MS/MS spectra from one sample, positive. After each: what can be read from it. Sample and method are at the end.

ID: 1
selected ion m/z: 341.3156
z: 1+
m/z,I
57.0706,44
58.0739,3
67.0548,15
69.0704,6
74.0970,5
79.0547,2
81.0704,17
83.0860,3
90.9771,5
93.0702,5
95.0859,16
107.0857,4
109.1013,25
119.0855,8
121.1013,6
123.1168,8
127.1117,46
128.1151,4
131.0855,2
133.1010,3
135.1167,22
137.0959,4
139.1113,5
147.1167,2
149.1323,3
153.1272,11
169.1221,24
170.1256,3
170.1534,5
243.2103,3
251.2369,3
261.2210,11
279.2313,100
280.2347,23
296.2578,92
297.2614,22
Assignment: Ion formula probably C20H41N2O2+. Estimated probability 0.69. Eluted at 320 s.
Annotated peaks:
57.0706 C4H9+
67.0548 C5H7+
69.0704 C5H9+
74.0970 C4H12N+
81.0704 C6H9+
93.0702 C7H9+
95.0859 C7H11+
109.1013 C8H13+
119.0855 C9H11+
121.1013 C9H13+
123.1168 C9H15+
127.1117 C8H15O+
135.1167 C10H15+
139.1113 C9H15O+
153.1272 C10H17O+
169.1221 C10H17O2+
170.1534 C10H20NO+
296.2578 C18H34NO2+

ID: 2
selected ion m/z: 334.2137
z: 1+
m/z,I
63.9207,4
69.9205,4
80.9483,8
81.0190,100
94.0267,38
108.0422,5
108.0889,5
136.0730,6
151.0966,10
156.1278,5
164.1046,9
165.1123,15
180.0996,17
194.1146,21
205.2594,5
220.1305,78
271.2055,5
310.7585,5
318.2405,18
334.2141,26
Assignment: Not annotated. Eluted at 320 s.

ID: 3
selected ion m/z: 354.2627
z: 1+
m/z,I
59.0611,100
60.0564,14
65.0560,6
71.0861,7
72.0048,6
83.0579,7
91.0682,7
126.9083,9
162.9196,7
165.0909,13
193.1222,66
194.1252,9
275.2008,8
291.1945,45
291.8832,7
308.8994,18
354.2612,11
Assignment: Likely formula C20H32O4 ([M+NH4]+, ion C20H36NO4+). Eluted at 319 s.

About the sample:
Species: Homo sapiens
MS platform: Q Exactive
Study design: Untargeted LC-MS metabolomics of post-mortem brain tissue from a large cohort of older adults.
Material: brain tissue
Project: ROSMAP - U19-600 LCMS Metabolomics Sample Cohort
Tags: brain
Repository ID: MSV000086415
